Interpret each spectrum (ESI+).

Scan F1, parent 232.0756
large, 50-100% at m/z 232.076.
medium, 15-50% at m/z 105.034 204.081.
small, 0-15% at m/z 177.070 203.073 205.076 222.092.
[M+H-H2O]+ of C16H11NO2, probably 2-Cyano-3,3-diphenylacrylic acid, N#CC(C(=O)O)=C(c1ccccc1)c1ccccc1. Estimated probability 0.80. tR 1218 s.
Chance of each structure for C16H11NO2 [M+H-H2O]+: 0.80 2-Cyano-3,3-diphenylacrylic acid, N#CC(C(=O)O)=C(c1ccccc1)c1ccccc1 | 0.20 other
Assigned peaks: 105.034 C7H5O+ loss of C9H5N | 177.070 C14H9+ loss of C2HNO | 204.081 C15H10N+ loss of CO | 232.076 C16H10NO+ precursor

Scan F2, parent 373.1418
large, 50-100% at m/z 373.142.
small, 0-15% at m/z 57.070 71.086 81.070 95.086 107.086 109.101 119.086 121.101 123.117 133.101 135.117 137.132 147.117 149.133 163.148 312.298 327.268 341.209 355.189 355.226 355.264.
By mass alone: 163.148 C12H19+, 149.133 C11H17+, 147.117 C11H15+, 137.132 C10H17+, 135.117 C10H15+, 133.101 C10H13+, 123.117 C9H15+, 121.101 C9H13+, 119.086 C9H11+, 109.101 C8H13+, 107.086 C8H11+, 95.086 C7H11+, 81.070 C6H9+, 71.086 C5H11+, 57.070 C4H9+. tR 1176 s.

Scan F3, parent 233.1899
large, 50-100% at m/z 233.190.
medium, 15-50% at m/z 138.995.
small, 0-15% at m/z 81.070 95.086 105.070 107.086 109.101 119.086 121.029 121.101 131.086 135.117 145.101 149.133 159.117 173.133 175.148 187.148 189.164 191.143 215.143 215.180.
The ion is C16H25O+. Estimated probability 1.00. tR 1165 s.
Assigned peaks: 81.070 C6H9+ loss of C10H16O | 95.086 C7H11+ loss of C9H14O | 105.070 C8H9+ loss of C8H16O | 107.086 C8H11+ loss of C8H14O | 109.101 C8H13+ loss of C8H12O | 119.086 C9H11+ loss of C7H14O | 121.101 C9H13+ loss of C7H12O | 131.086 C10H11+ loss of C6H14O | 135.117 C10H15+ loss of C6H10O | 145.101 C11H13+ loss of C5H12O | 149.133 C11H17+ loss of C5H8O | 159.117 C12H15+ loss of C4H10O | 173.133 C13H17+ loss of C3H8O | 175.148 C13H19+ loss of C3H6O | 187.148 C14H19+ loss of C2H6O | 189.164 C14H21+ loss of C2H4O | 191.143 C13H19O+ loss of C3H6 | 215.180 C16H23+ loss of H2O | 233.190 C16H25O+ precursor

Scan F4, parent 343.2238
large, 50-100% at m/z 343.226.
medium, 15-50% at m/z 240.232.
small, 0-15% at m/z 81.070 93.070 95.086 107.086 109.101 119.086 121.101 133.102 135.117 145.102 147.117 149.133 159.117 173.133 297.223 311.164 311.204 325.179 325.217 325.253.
Tentative composition C20H32NaO3+. Another ion of the same compound would help confirm this. Estimated probability 0.79. tR 1149 s.
Assigned peaks: 81.070 C6H9+ | 93.070 C7H9+ | 95.086 C7H11+ | 107.086 C8H11+ | 109.101 C8H13+ | 119.086 C9H11+ | 121.101 C9H13+ | 133.102 C10H13+ | 135.117 C10H15+ | 145.102 C11H13+ loss of C9H19NaO3 | 147.117 C11H15+ loss of C9H17NaO3 | 149.133 C11H17+ loss of C9H15NaO3 | 159.117 C12H15+ loss of C8H17NaO3 | 173.133 C13H17+ loss of C7H15NaO3 | 343.226 C20H32NaO3+ precursor

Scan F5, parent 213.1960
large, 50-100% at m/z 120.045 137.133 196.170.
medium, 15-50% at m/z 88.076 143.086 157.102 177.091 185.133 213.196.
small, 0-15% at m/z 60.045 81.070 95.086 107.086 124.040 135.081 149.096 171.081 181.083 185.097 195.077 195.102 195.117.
The ion is C12H25N2O+. Estimated probability 0.96. tR 684 s.
Assigned peaks: 60.045 C2H6NO+ loss of C10H19N | 81.070 C6H9+ loss of C6H16N2O | 88.076 C4H10NO+ loss of C8H15N | 95.086 C7H11+ loss of C5H14N2O | 107.086 C8H11+ loss of C4H14N2O | 137.133 C10H17+ loss of C2H8N2O | 196.170 C12H22NO+ loss of NH3 | 213.196 C12H25N2O+ precursor

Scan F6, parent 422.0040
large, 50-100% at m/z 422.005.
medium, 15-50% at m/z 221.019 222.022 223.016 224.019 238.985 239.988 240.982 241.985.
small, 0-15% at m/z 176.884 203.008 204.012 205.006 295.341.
Unknown. tR 721 s.

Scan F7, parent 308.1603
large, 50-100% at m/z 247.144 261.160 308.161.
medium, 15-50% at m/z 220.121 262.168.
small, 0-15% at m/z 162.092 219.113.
Candidate ion formulas, none certain: C15H22N3O4+ (91% of fragment height). If right, neutral C15H21N3O4, [M+H]+. Under C15H22N3O4+: main product ions: 247.144 C14H19N2O2+, 219.113 C12H15N2O2+, 162.092 C10H12NO+. tR 747 s.

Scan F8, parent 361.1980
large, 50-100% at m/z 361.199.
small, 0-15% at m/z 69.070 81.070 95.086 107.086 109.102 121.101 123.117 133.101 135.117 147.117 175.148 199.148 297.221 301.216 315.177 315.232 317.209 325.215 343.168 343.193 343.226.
Tentative composition C19H30NaO5+. Estimated probability 0.57. tR 1111 s.
Assigned peaks: 69.070 C5H9+ | 81.070 C6H9+ | 95.086 C7H11+ | 107.086 C8H11+ | 109.102 C8H13+ | 121.101 C9H13+ | 123.117 C9H15+ | 133.101 C10H13+ | 135.117 C10H15+ | 147.117 C11H15+ | 175.148 C13H19+ loss of C6H11NaO5 | 199.148 C15H19+ loss of C4H11NaO5 | 317.209 C18H30NaO3+ loss of CO2 | 361.199 C19H30NaO5+ precursor

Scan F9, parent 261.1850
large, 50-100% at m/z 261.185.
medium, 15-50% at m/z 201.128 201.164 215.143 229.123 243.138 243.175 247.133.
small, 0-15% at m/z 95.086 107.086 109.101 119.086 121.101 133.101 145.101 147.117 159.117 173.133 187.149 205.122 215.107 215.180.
The ion is C17H25O2+. Estimated probability 0.99. tR 1066 s.
Assigned peaks: 95.086 C7H11+ loss of C10H14O2 | 107.086 C8H11+ loss of C9H14O2 | 109.101 C8H13+ loss of C9H12O2 | 119.086 C9H11+ loss of C8H14O2 | 121.101 C9H13+ loss of C8H12O2 | 133.101 C10H13+ loss of C7H12O2 | 145.101 C11H13+ loss of C6H12O2 | 147.117 C11H15+ loss of C6H10O2 | 159.117 C12H15+ loss of C5H10O2 | 173.133 C13H17+ loss of C4H8O2 | 187.149 C14H19+ loss of C3H6O2 | 201.128 C14H17O+ loss of C3H8O | 201.164 C15H21+ loss of C2H4O2 | 205.122 C13H17O2+ loss of C4H8 | 215.143 C15H19O+ loss of C2H6O | 215.180 C16H23+ loss of CH2O2 | 243.175 C17H23O+ loss of H2O | 261.185 C17H25O2+ precursor

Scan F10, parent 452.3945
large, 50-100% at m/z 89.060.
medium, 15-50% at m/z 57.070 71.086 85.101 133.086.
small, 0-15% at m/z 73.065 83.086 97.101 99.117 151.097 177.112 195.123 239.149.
Tentatively CCCCCCCCCCCCCCOCCOCCOCCOCCOCCO or a related isomer (C24H50O6, [M+NH4]+). Estimated probability 0.66. tR 1306 s.
Chance of each structure for C24H50O6 [M+NH4]+: 0.66 CCCCCCCCCCCCCCOCCOCCOCCOCCOCCO | 0.34 other
Assigned peaks: 57.070 C4H9+ | 71.086 C5H11+ | 73.065 C4H9O+ | 85.101 C6H13+ | 97.101 C7H13+ | 99.117 C7H15+ | 239.149 C10H23O6+

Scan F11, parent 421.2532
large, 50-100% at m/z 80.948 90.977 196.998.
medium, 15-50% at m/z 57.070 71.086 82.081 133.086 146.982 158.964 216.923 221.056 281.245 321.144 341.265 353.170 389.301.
By mass alone: 133.086 C6H13O3+, 71.086 C5H11+, 57.070 C4H9+. Often a marker: 133.086 (polyethylene glycol unit); isomers are possible. tR 1297 s.

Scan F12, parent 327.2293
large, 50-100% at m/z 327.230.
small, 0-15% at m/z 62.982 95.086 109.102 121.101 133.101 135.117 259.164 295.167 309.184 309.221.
Tentative composition C20H32NaO2+. Estimated probability 0.74. tR 1208 s.
Chance of each structure for C20H32O2 [M+Na]+: 0.12 Lobatriene, C=CC1(C)CCC(C2=CCC(C(C)(C)O)OC2)CC1C(=C)C | 0.88 other
Assigned peaks: 95.086 C7H11+ | 109.102 C8H13+ | 121.101 C9H13+ | 133.101 C10H13+ loss of C10H19NaO2 | 135.117 C10H15+ loss of C10H17NaO2 | 309.221 C20H30NaO+ loss of H2O | 327.230 C20H32NaO2+ precursor

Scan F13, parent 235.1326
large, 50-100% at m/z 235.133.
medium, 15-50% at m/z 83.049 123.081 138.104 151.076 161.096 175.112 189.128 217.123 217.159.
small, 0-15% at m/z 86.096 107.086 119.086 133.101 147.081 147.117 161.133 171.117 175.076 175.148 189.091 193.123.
Precursor loses H2O to 217.123, CH2O2 to 189.128, C2H4O2 to 175.112, CH2O2 + H2O to 171.117. By mass alone: 171.117 C13H15+, 161.133 C12H17+, 147.117 C11H15+, 133.101 C10H13+, 119.086 C9H11+, 107.086 C8H11+, 86.096 C5H12N+, 83.049 C5H7O+. Often a marker: 86.096 (leucine or isoleucine immonium); isomers are possible. tR 807 s.

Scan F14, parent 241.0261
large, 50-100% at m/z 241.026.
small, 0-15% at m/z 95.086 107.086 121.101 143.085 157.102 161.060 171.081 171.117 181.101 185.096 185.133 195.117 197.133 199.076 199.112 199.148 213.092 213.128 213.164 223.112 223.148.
Precursor loses HPO3 to 161.060. tR 1028 s.

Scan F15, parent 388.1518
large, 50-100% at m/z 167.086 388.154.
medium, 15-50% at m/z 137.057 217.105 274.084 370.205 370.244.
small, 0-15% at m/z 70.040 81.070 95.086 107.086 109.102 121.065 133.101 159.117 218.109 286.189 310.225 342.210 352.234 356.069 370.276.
By mass alone: 159.117 C12H15+, 133.101 C10H13+, 121.065 C8H9O+, 109.102 C8H13+, 107.086 C8H11+, 95.086 C7H11+, 81.070 C6H9+. tR 1065 s.

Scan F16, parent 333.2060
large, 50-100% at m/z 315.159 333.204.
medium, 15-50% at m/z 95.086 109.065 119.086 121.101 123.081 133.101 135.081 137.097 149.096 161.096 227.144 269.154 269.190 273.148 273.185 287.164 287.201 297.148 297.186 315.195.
The ion is C20H29O4+. Estimated probability 1.00. tR 932 s.
Assigned peaks: 95.086 C7H11+ | 109.065 C7H9O+ | 119.086 C9H11+ | 121.101 C9H13+ | 123.081 C8H11O+ | 133.101 C10H13+ | 135.081 C9H11O+ loss of C11H18O3 | 137.097 C9H13O+ loss of C11H16O3 | 149.096 C10H13O+ loss of C10H16O3 | 161.096 C11H13O+ loss of C9H16O3 | 227.144 C16H19O+ loss of C4H10O3 | 269.154 C18H21O2+ loss of C2H8O2 | 269.190 C19H25O+ loss of CH2O2 + H2O | 273.148 C17H21O3+ loss of C3H8O | 273.185 C18H25O2+ loss of C2H4O2 | 287.164 C18H23O3+ loss of C2H6O | 287.201 C19H27O2+ loss of CH2O2 | 297.186 C20H25O2+ loss of 2 H2O | 315.195 C20H27O3+ loss of H2O | 333.204 C20H29O4+ precursor

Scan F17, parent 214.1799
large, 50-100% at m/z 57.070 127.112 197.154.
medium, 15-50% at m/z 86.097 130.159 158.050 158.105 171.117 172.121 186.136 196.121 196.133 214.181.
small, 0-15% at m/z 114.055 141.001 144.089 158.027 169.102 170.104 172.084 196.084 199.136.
C12H24NO2+; most likely C12H23NO2 as [M+H]+. No structure assigned. Estimated probability 0.82. tR 1060 s.
Assigned peaks: 57.070 C4H9+ loss of C8H15NO2 | 86.097 C5H12N+ loss of C7H12O2 | 114.055 C5H8NO2+ loss of C7H16 | 127.112 C8H15O+ loss of C4H9NO | 130.159 C8H20N+ loss of C4H4O2 | 197.154 C12H21O2+ loss of NH3 | 214.181 C12H24NO2+ precursor

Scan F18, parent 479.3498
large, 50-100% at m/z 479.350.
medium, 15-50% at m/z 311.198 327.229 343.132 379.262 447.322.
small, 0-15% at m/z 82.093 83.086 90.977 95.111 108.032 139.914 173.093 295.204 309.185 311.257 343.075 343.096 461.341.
Precursor loses H2O to 461.341. By mass alone: 83.086 C6H11+. tR 1334 s.

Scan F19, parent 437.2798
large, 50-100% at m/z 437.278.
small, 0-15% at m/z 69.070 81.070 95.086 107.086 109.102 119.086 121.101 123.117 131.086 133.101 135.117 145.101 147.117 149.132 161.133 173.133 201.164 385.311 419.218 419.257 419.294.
Tentative composition C27H37N2O3+. This scan alone may not settle the call. Estimated probability 0.71. tR 1171 s.
Assigned peaks: 69.070 C5H9+ | 81.070 C6H9+ | 95.086 C7H11+ | 107.086 C8H11+ | 109.102 C8H13+ | 119.086 C9H11+ | 121.101 C9H13+ | 123.117 C9H15+ | 131.086 C10H11+ | 133.101 C10H13+ | 135.117 C10H15+ | 145.101 C11H13+ | 147.117 C11H15+ | 149.132 C11H17+ | 161.133 C12H17+ | 173.133 C13H17+ | 201.164 C15H21+ | 437.278 C27H37N2O3+ precursor

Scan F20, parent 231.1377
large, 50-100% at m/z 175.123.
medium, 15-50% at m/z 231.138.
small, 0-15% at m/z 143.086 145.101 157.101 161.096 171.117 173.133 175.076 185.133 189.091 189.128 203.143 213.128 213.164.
The ion is C15H19O2+. tR 1012 s.

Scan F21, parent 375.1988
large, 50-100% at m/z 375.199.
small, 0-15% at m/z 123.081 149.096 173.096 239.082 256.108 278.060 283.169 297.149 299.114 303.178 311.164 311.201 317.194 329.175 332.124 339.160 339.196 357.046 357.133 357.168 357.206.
By mass alone: 123.081 C8H11O+. tR 873 s.

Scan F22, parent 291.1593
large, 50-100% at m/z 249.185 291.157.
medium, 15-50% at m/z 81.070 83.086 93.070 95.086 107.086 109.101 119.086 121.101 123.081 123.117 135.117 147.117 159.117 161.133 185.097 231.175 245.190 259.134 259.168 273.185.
Tentative composition C17H23O4+. This scan alone may not settle the call. Estimated probability 0.68. tR 1129 s.
Assigned peaks: 81.070 C6H9+ | 83.086 C6H11+ | 93.070 C7H9+ loss of C10H14O4 | 95.086 C7H11+ loss of C10H12O4 | 107.086 C8H11+ loss of C9H12O4 | 109.101 C8H13+ loss of C9H10O4 | 119.086 C9H11+ loss of C8H12O4 | 121.101 C9H13+ loss of C8H10O4 | 123.081 C8H11O+ loss of C9H12O3 | 123.117 C9H15+ loss of C8H8O4 | 135.117 C10H15+ loss of C7H8O4 | 147.117 C11H15+ loss of C6H8O4 | 159.117 C12H15+ loss of C5H8O4 | 161.133 C12H17+ loss of C5H6O4 | 185.097 C13H13O+ loss of C4H10O3 | 259.134 C16H19O3+ loss of CH4O | 291.157 C17H23O4+ precursor

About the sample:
MS platform: Q Exactive HF
Sample: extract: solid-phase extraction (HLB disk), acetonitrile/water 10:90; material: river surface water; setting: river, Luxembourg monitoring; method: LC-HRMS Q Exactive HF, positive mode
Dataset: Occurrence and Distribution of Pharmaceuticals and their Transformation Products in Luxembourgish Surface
